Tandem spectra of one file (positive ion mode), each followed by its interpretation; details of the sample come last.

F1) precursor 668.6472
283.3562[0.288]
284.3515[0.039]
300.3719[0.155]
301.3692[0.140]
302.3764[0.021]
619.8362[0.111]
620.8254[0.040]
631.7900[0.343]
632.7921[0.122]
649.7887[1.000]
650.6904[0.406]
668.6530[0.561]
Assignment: Likely inorganic or metal-containing ion. Estimated probability 0.65. RT = 24.9 min

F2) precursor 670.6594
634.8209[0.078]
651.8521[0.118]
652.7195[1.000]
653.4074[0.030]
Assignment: Ion formula C42H86NO4+; adduct and structure open. The selected precursor is its M+2 isotope peak. RT = 25.2 min

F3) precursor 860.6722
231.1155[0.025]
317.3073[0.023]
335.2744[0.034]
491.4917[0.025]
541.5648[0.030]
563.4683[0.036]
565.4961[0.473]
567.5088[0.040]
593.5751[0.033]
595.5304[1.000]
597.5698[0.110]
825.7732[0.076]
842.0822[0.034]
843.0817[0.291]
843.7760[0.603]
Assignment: Tentative composition C55H90NO6+. This scan alone may not settle the call. Estimated probability 0.72. RT = 24.9 min.
Assigned peaks: 565.4961 = C39H65O2+

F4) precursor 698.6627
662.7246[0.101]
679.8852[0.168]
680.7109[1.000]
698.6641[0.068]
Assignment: Ion formula C43H88NO5+; adduct and structure open. This scan alone may not settle the call. Much of the strong signal is not assigned to this ion. RT = 25.1 min

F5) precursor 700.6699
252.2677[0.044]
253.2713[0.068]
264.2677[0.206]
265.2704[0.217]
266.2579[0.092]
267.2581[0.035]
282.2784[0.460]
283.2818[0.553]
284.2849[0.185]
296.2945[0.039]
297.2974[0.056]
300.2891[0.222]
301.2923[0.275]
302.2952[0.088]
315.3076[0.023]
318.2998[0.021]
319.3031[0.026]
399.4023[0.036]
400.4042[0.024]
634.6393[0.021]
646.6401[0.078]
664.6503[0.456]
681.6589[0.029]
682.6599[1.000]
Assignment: Tentative composition C43H88NO5+. The selected precursor is its M+2 isotope peak. RT = 25.2 min

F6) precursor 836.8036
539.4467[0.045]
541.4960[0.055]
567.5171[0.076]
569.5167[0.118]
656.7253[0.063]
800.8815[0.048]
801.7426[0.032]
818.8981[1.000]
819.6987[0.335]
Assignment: Ion formula C53H106NO5+; adduct and structure open. This scan alone may not settle the call. Much of the strong signal is not assigned to this ion. RT = 25.0 min

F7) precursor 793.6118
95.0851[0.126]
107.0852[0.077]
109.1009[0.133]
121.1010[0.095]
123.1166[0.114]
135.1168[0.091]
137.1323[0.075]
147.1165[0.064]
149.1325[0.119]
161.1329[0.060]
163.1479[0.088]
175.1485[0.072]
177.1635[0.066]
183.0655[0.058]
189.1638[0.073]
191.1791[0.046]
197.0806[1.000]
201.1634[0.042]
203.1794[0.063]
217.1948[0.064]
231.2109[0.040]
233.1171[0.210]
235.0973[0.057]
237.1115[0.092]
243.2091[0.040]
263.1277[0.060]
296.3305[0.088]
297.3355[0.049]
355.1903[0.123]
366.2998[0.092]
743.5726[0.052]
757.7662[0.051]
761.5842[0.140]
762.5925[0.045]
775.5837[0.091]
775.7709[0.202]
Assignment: Mass differences fit CH4O to 761.5842. Fragments with one fitting formula: 163.1479 C12H19+, 161.1329 C12H17+, 149.1325 C11H17+, 147.1165 C11H15+, 137.1323 C10H17+, 135.1168 C10H15+, 123.1166 C9H15+, 121.1010 C9H13+, 109.1009 C8H13+, 107.0852 C8H11+, 95.0851 C7H11+. RT = 25.0 min

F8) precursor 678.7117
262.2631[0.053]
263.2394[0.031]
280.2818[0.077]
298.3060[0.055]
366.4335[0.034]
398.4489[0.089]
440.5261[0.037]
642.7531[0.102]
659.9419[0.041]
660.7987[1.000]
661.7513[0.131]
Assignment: Likely inorganic or metal-containing ion. This scan alone may not settle the call. Estimated probability 0.65. RT = 24.9 min

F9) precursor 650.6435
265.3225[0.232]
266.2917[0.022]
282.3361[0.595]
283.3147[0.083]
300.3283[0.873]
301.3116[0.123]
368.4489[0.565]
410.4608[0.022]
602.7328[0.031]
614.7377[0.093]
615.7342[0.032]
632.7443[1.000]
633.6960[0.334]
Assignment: Ion formula C42H84NO3+; adduct and structure open. This scan alone may not settle the call. RT = 25.1 min

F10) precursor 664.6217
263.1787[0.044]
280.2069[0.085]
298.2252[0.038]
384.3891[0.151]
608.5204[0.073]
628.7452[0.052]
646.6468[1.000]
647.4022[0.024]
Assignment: Ion formula C42H82NO4+; adduct and structure open. This scan alone may not settle the call. Much of the strong signal is not assigned to this ion. RT = 24.9 min

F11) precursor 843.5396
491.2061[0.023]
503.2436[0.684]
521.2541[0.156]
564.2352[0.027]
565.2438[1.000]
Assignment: Tentative composition C53H71N4O5+. Estimated probability 0.54. RT = 25.2 min.
Assigned peaks: 565.2438 = C33H33N4O5+; 521.2541 = C32H33N4O3+; 503.2436 = C32H31N4O2+

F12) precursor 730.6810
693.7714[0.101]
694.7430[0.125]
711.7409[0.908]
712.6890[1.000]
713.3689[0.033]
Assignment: Tentative composition C44H90NO6+. The selected precursor is its M+2 isotope peak. RT = 25.0 min

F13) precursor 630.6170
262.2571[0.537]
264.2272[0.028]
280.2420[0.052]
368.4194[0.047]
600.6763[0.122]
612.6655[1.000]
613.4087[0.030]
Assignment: Tentative composition C42H80NO2+. Much of the strong signal is not assigned to this ion. RT = 25.2 min

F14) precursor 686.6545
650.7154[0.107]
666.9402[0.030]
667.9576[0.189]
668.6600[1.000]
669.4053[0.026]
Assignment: Ion formula C42H86NO5+; adduct and structure open. The selected precursor is its M+2 isotope peak. RT = 24.9 min

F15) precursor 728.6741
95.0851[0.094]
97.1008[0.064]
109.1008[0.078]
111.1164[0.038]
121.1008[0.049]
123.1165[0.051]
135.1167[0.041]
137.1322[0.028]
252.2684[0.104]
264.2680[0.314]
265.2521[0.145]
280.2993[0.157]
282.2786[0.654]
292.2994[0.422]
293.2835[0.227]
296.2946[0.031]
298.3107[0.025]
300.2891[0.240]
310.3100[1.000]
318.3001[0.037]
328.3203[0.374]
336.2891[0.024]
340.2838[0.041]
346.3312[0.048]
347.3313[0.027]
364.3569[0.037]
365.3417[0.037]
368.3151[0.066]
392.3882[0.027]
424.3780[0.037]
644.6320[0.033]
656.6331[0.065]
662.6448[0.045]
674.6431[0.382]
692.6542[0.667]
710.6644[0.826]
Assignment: Tentatively the lipid Cer 44:0;O5 (C44H89NO6, [M+H]+). Estimated probability 0.56. RT = 24.9 min.
Assigned peaks: 710.6644 = C44H88NO5+ (loss of H2O); 692.6542 = C44H86NO4+ (loss of 2 H2O); 674.6431 = C44H84NO3+ (loss of 3 H2O); 662.6448 = C43H84NO3+ (loss of CH6O3); 656.6331 = C44H82NO2+ (loss of H8O4); 368.3151 = C22H42NO3+; 346.3312 = C20H44NO3+; 340.2838 = C20H38NO3+; 328.3203 = C20H42NO2+; 310.3100 = C20H40NO+; 300.2891 = C18H38NO2+; 293.2835 = C20H37O+; 292.2994 = C20H38N+; 282.2786 = C18H36NO+; 280.2993 = C19H38N+; 265.2521 = C18H33O+; 264.2680 = C18H34N+; 252.2684 = C17H34N+; 135.1167 = C10H15+; 123.1165 = C9H15+; 121.1008 = C9H13+; 109.1008 = C8H13+; 97.1008 = C7H13+; 95.0851 = C7H11+

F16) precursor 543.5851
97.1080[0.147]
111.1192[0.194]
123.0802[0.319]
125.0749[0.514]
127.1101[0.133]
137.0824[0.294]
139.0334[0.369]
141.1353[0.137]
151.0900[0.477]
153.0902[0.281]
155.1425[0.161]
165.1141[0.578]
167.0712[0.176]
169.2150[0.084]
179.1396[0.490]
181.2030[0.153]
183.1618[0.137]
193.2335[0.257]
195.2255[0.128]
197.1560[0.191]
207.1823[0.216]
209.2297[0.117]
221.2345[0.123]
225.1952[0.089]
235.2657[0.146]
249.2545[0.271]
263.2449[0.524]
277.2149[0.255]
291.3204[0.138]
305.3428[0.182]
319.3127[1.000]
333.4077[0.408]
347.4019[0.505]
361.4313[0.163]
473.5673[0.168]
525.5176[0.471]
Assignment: Tentative composition C39H75+. This scan alone may not settle the call. Much of the strong signal is not assigned to this ion. RT = 25.2 min

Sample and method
Source given for the study: soil microbial community
MS platform: LTQ Orbitrap Velos Pro
Method: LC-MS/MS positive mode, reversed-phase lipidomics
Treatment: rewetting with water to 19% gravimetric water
Material: arid grassland soil
Time: 10 min after wet-up
Dataset: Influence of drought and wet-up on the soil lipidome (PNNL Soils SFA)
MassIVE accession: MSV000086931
